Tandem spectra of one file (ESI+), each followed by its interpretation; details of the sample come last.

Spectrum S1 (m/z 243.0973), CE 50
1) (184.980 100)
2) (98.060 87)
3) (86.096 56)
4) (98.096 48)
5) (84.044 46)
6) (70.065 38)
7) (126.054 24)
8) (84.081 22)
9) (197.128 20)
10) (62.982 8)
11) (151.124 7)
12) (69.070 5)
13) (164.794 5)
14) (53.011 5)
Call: Small ions: 98.096 C6H12N+, 98.060 C5H8NO+, 86.096 C5H12N+, 84.081 C5H10N+, 84.044 C4H6NO+, 70.065 C4H8N+, 69.070 C5H9+. No formula scored well. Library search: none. The spectrum may be mixed. It comes off at 492 s.

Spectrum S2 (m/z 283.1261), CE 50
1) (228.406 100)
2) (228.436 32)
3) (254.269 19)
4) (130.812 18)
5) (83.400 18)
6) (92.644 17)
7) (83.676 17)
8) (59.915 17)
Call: Best ion formula, uncertain: C11H20N2NaO5+. This scan alone may not settle the call. Much of the strong signal is not assigned to this ion. It comes off at 493 s.

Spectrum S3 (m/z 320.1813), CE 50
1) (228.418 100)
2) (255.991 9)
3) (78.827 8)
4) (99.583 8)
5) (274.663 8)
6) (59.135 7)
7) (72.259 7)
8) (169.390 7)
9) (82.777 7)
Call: Best ion formula, uncertain: C13H26N3O6+. This scan alone may not settle the call. Much of the strong signal is not assigned to this ion. It comes off at 493 s.

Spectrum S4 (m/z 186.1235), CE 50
1) (70.065 100) C4H8N+
2) (112.493 5)
3) (47.177 5)
4) (85.040 5) C3H5N2O+
5) (53.222 5)
6) (68.445 4)
7) (148.519 4)
Call: C8H16N3O2+; most likely C8H15N3O2 as [M+H]+. No structure assigned. Estimated probability 0.85. It comes off at 493 s.

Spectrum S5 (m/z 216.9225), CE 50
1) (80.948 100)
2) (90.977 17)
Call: Reads as salt cluster ion (C2H2O4ClNa4+). This scan alone may not settle the call. Estimated probability 0.95. It comes off at 494 s.

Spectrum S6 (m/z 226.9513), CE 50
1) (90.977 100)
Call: Reads as salt cluster ion (C3HO4F3Na3+). Estimated probability 0.97. It comes off at 494 s.

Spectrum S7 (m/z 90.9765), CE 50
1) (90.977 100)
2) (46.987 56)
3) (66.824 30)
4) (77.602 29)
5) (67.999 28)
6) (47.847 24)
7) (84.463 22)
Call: Likely inorganic or metal-containing ion. This scan alone may not settle the call. Estimated probability 0.78. It comes off at 494 s.

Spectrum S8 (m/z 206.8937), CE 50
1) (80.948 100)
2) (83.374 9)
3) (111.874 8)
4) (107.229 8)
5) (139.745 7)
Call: Reads as salt cluster ion (CHO2Cl2Na4+). This scan alone may not settle the call. Estimated probability 0.95. It comes off at 494 s.

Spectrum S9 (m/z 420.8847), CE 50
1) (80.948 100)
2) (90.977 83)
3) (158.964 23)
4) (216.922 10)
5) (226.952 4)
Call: Likely inorganic or metal-containing ion. Estimated probability 0.80. It comes off at 494 s.

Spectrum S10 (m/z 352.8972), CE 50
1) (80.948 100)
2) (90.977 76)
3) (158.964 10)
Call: Likely inorganic or metal-containing ion. Estimated probability 0.80. It comes off at 494 s.

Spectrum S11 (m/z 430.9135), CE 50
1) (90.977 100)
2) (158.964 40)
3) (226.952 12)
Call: Reads as salt cluster ion (C6H6O12Na7+). Estimated probability 0.84. It comes off at 495 s.

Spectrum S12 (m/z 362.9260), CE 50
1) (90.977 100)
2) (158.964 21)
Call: Reads as salt cluster ion (C5H5O10Na6+). Estimated probability 0.94. It comes off at 495 s.

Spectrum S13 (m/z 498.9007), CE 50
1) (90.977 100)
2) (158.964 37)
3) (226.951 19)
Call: Reads as salt cluster ion (C7H3O10F6Na6+). Estimated probability 0.96. It comes off at 495 s.

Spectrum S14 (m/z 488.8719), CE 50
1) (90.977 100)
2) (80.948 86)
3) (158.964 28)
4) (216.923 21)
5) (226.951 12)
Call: Likely inorganic or metal-containing ion. Estimated probability 0.80. It comes off at 495 s.

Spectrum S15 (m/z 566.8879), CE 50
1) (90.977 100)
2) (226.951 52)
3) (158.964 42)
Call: Likely inorganic or metal-containing ion. Estimated probability 0.80. It comes off at 495 s.

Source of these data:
Sample origin: Escherichia coli
Mass spectrometer: Thermo Orbitrap Exploris 240
This injection: material: culture supernatant; dose: 4x MIC; time: 0 h; strain: clinical isolate
Project: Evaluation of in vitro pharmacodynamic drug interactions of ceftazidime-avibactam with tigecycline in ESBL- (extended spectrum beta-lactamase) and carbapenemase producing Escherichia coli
